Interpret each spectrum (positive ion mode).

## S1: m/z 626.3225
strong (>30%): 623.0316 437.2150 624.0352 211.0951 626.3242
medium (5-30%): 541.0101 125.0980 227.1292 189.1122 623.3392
Tentative composition C30H50NaO12+. The selected precursor is its M+1 isotope peak. Eluted at 318 s.

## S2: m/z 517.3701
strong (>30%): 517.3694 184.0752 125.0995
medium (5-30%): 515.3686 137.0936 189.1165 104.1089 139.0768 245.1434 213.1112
No confident formula. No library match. Eluted at 365 s.

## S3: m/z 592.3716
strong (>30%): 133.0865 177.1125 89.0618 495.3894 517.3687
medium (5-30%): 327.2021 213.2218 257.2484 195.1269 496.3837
Tentative composition C26H58NO11S+. Estimated probability 0.75. Eluted at 366 s.
Peaks:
  133.0865 = C6H13O3+
  177.1125 = C8H17O4+
  213.2218 = C14H29O+
  257.2484 = C16H33O2+
  327.2021 = C14H31O8+
  495.3894 = C26H55O8+ (H3NO3S lost)
  496.3837 = C25H54NO8+ (CH4O3S lost)

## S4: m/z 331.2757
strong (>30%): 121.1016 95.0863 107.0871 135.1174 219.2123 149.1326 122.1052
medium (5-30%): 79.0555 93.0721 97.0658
Fragments with one fitting formula: 149.1326 C11H17+, 135.1174 C10H15+, 121.1016 C9H13+, 97.0658 C6H9O+, 95.0863 C7H11+. No confident formula. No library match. Eluted at 402 s.

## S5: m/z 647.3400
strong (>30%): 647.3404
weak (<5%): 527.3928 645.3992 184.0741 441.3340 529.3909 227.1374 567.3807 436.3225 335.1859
Neutral losses: SO3 to 567.3807. No confident formula. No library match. Eluted at 409 s.

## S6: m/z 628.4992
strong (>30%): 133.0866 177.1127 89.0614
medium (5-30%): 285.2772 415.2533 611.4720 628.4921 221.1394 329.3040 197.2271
Ion C32H70NO10+, likely [M+NH4]+ of C32H66O10; structure open. Likely class: Organooxygen compounds. Estimated probability 0.96. Eluted at 431 s.
Candidates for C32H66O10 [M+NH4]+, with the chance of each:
  CCCCCCCCCCCCCCOCCOCCOCCOCCOCCOCCOCCOCCOCCO: 30%
  other: 70%
Peaks:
  133.0866 = C6H13O3+
  177.1127 = C8H17O4+
  197.2271 = C14H29+
  221.1394 = C10H21O5+
  285.2772 = C18H37O2+
  329.3040 = C20H41O3+
  415.2533 = C18H39O10+
  611.4720 = C32H67O10+ (NH3 lost)

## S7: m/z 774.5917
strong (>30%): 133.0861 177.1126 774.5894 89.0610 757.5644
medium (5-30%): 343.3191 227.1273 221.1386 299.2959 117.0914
[M+NH4]+ of C39H80O13; probably CCCCCCCCCCCCCCCOCCOCCOCCOCCOCCOCCOCCOCCOCCOCCOCCOCCO or a near isomer. Likely class: Organooxygen compounds. Estimated probability 0.71. Eluted at 446 s.
Candidates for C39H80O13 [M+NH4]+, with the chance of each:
  CCCCCCCCCCCCCCCOCCOCCOCCOCCOCCOCCOCCOCCOCCOCCOCCOCCO: 71%
  other: 29%
Peaks:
  117.0914 = C6H13O2+
  133.0861 = C6H13O3+
  177.1126 = C8H17O4+
  221.1386 = C10H21O5+
  227.1273 = C12H19O4+
  299.2959 = C19H39O2+
  343.3191 = C21H43O3+
  757.5644 = C39H81O13+ (NH3 lost)
  774.5894 = precursor

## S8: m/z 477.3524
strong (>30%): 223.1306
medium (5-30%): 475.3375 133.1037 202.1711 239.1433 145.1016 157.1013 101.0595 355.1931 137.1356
Fragments with one fitting formula: 157.1013 C12H13+, 145.1016 C11H13+. No confident formula. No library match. Eluted at 473 s.

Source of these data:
Species: Homo sapiens
Instrument: maXis
Sample metadata: clinical group: transplant recipients, chronic illness; material: face skin swab; treatment: immunosuppressant therapy after organ transplant; time: lab visit; extract: methanol 100%; side: Left; method: reverse phase C18, ESI positive, maXis Impact HD
Dataset: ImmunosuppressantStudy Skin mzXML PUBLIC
